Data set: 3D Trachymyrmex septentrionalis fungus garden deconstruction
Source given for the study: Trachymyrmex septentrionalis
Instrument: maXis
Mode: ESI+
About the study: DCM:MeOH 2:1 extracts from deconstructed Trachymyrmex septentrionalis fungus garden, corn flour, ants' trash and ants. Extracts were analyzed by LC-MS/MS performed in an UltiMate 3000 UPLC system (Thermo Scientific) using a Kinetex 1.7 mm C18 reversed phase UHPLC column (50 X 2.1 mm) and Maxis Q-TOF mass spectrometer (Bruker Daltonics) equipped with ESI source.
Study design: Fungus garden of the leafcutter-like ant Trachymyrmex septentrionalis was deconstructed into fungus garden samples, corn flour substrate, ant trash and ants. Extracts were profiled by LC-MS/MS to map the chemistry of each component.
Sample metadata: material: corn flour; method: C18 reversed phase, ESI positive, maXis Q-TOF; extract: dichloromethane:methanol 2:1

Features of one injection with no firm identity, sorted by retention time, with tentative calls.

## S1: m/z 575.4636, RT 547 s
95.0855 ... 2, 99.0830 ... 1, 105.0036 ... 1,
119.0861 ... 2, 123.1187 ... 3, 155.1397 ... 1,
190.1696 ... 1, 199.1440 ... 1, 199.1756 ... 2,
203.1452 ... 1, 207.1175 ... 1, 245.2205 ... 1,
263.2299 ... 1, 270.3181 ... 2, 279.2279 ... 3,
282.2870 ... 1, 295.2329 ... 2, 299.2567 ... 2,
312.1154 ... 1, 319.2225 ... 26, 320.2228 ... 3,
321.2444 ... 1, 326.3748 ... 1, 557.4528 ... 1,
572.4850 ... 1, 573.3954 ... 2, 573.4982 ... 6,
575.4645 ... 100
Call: Tentative composition C36H63O5+. This scan alone may not settle the call.

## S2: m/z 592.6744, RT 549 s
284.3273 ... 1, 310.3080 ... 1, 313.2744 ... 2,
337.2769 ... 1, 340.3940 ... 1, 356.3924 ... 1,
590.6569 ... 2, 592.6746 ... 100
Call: Composition C41H86N+; not identified further. This scan alone may not settle the call.

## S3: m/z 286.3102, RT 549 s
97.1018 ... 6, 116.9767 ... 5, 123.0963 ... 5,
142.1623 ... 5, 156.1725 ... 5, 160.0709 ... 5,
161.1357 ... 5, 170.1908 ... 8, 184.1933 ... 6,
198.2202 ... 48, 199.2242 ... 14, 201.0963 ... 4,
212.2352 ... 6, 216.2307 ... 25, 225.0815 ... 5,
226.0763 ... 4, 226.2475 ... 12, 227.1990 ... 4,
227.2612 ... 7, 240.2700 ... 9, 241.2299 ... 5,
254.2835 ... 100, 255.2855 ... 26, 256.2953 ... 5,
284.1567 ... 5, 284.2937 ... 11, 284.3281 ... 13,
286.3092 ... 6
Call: Composition C18H40NO+; not identified further. This scan alone may not settle the call.

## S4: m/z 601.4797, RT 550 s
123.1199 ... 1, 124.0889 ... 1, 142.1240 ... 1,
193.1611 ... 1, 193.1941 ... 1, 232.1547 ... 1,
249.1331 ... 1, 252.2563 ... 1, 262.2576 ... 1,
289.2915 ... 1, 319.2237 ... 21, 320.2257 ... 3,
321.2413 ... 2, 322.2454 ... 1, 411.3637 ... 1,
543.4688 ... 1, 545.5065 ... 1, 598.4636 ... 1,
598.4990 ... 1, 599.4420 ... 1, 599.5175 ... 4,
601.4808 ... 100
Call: Tentative composition C38H65O5+. This scan alone may not settle the call.

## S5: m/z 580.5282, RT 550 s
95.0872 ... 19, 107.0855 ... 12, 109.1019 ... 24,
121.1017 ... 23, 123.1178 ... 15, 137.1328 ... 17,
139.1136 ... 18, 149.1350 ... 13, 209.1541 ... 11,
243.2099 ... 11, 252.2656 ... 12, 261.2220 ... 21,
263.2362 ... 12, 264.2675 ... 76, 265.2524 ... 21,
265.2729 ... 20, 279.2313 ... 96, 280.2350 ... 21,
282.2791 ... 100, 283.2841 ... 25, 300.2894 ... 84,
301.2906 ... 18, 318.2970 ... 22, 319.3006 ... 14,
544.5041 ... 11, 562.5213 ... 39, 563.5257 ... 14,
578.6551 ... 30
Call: C36H70NO4+; most likely C36H69NO4 as [M+H]+. No structure assigned. (p = 0.93).
Fragment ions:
  562.5213 = C36H68NO3+ loss of H2O
  319.3006 = C22H39O+
  300.2894 = C18H38NO2+
  282.2791 = C18H36NO+
  279.2313 = C18H31O2+
  265.2524 = C18H33O+
  263.2362 = C18H31O+
  261.2220 = C18H29O+
  243.2099 = C18H27+
  209.1541 = C13H21O2+
  137.1328 = C10H17+
  123.1178 = C9H15+
  121.1017 = C9H13+
  109.1019 = C8H13+
  107.0855 = C8H11+

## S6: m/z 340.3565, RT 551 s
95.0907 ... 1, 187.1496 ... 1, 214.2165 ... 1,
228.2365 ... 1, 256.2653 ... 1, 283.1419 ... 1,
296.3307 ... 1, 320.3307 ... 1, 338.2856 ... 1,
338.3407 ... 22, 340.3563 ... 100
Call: Tentative composition C22H46NO+.

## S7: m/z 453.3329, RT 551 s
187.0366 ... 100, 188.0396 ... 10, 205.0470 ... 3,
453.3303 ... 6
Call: Tentative composition C28H46NaO3+. (p = 0.58).
Fragment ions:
  453.3303 = precursor
  187.0366 = C9H8NaO3+
Candidates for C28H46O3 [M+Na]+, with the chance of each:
  Cc1c(O)cc2c(c1C=O)OC(C)(CCCC(C)CCCC(C)CCCC(C)C)CC2 0.11
  Cc1cc(O)c(C=O)c2c1OC(C)(CCCC(C)CCCC(C)CCCC(C)C)CC2 0.10
  CC(=O)c1c(O)ccc2c1OC(C)(CCCC(C)CCCC(C)CCCC(C)C)CC2 0.06
  CC(=O)c1cc2c(cc1O)OC(C)(CCCC(C)CCCC(C)CCCC(C)C)CC2 0.04
  other 0.69

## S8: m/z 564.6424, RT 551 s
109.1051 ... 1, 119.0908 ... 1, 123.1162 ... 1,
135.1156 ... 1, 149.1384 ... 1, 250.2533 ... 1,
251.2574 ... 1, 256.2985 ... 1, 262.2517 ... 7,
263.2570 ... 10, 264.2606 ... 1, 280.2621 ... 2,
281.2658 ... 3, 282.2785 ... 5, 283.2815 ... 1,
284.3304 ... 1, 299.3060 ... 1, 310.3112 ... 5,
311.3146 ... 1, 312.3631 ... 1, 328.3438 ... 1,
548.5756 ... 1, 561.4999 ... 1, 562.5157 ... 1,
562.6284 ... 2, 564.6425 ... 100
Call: Tentative composition C39H82N+. This scan alone may not settle the call.

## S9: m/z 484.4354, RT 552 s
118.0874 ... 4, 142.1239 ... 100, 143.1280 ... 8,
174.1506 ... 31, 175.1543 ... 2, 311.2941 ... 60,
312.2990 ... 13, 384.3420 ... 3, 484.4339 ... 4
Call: Tentative composition C29H58NO4+. Class: Fatty Acyls. (p = 0.82).
Fragment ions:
  484.4339 = precursor
  311.2941 = C20H39O2+
  174.1506 = C9H20NO2+
  142.1239 = C8H16NO+
  118.0874 = C5H12NO2+

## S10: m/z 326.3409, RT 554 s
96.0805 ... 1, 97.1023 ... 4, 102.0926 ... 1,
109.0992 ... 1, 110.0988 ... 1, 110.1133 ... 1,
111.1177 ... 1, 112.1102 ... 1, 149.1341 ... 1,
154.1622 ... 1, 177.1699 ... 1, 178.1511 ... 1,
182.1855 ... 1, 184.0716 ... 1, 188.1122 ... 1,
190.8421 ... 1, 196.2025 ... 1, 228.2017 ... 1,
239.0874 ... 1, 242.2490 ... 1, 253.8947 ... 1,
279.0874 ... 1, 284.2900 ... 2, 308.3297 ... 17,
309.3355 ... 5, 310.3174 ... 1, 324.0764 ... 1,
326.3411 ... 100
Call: Composition C21H44NO+; not identified further.

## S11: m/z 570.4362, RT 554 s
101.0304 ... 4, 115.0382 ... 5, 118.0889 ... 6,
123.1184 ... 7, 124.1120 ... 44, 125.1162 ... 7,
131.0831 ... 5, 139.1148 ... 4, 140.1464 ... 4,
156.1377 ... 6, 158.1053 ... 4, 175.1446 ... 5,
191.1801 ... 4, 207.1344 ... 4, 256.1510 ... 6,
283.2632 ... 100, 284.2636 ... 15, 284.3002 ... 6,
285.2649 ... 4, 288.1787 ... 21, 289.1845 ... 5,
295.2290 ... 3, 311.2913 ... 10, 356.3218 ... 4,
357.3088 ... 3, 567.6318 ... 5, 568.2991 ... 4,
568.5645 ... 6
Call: Tentative composition C32H60NO7+. This scan alone may not settle the call. (p = 0.80).
Fragment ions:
  283.2632 = C18H35O2+

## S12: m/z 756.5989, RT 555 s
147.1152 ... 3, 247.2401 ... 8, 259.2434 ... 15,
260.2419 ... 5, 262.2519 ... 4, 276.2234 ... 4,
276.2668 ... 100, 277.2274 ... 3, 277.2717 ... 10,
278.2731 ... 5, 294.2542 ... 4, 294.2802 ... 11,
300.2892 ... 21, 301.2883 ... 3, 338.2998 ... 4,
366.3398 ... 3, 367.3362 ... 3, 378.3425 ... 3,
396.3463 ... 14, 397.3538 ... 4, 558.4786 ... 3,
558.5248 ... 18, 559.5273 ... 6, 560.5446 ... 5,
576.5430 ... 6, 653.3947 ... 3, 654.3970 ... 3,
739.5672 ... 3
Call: Tentative composition C43H82NO9+. Another ion of the same compound would help confirm this.

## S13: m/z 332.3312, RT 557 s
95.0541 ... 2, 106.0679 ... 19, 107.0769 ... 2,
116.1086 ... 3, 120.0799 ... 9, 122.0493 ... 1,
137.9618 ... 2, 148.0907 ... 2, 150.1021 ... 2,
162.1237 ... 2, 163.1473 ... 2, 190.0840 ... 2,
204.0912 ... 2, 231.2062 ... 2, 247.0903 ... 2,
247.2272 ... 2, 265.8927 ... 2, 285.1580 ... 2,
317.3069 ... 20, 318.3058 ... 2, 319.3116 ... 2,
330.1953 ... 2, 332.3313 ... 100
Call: Composition C23H42N+; not identified further. This scan alone may not settle the call.

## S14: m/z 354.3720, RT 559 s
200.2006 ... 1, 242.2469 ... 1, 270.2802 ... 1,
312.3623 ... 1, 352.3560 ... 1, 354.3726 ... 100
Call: C23H48NO+; most likely C23H47NO as [M+H]+. No structure assigned. (p = 0.78).
Fragment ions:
  354.3726 = precursor
  312.3623 = C21H46N+ loss of C2H2O
  270.2802 = C17H36NO+ loss of C6H12
  200.2006 = C12H26NO+
Candidates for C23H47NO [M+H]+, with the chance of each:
  N-hexylheptadecanamide, CCCCCCCCCCCCCCCCC(=O)NCCCCCC 0.37
  N-undecyldodecanamide, CCCCCCCCCCCNC(=O)CCCCCCCCCCC 0.05
  N-methyl-N-octyltetradecanamide, CCCCCCCCCCCCCC(=O)N(C)CCCCCCCC 0.03
  other 0.55

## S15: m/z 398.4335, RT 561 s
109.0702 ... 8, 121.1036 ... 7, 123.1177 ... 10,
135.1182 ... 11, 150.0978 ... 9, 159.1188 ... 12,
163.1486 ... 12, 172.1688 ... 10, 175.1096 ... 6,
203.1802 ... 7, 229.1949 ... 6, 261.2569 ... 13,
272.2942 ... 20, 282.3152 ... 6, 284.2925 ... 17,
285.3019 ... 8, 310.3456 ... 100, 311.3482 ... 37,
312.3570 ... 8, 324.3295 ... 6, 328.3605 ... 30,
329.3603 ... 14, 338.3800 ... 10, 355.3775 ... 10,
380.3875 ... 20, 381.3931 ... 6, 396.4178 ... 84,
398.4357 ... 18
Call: Composition C26H56NO+; not identified further. This scan alone may not settle the call.

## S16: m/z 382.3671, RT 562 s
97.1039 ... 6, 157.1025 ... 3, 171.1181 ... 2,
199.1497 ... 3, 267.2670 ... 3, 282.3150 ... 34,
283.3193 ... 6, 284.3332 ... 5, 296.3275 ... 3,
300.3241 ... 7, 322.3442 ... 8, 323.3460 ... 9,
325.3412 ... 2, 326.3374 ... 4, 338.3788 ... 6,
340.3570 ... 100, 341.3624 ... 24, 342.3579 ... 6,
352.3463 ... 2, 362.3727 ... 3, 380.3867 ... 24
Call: Composition C24H48NO2+; not identified further. This scan alone may not settle the call. (p = 0.93).
Fragment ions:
  340.3570 = C22H46NO+ loss of C2H2O
  338.3788 = C23H48N+ loss of CO2
  284.3332 = C19H42N+ loss of C5H6O2
  282.3150 = C19H40N+

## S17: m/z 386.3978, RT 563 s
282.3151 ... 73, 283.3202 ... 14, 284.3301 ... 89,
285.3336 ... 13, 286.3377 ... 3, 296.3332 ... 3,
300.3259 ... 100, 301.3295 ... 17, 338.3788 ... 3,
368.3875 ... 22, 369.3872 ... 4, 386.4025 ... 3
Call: C24H52NO2+; most likely C24H51NO2 as [M+H]+. No structure assigned. (p = 0.72).
Fragment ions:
  386.4025 = precursor
  368.3875 = C24H50NO+ loss of H2O
  300.3259 = C19H42NO+ loss of C5H10O
  282.3151 = C19H40N+

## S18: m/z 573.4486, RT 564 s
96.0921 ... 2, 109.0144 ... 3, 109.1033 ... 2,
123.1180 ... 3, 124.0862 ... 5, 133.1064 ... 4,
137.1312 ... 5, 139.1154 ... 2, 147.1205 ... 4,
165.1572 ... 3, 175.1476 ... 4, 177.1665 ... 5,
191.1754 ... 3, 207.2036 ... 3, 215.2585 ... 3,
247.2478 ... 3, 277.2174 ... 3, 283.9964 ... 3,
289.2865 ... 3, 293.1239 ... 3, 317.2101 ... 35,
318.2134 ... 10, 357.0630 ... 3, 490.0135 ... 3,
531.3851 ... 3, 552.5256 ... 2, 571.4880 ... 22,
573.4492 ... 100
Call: Tentative composition C36H61O5+.

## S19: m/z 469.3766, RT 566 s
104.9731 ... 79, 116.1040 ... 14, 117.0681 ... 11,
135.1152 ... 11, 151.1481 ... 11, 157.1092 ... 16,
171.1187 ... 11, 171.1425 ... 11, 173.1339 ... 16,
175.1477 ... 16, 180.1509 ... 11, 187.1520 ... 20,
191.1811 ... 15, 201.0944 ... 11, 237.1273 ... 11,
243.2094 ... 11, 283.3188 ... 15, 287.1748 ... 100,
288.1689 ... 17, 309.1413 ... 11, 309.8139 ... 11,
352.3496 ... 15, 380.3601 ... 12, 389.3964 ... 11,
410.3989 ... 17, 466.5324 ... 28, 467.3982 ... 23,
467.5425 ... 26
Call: Candidate ion formulas, none certain: C26H55NaO3P+ (score 0.20, explains 49%). Small ions: 173.1339 C13H17+, 151.1481 C11H19+.
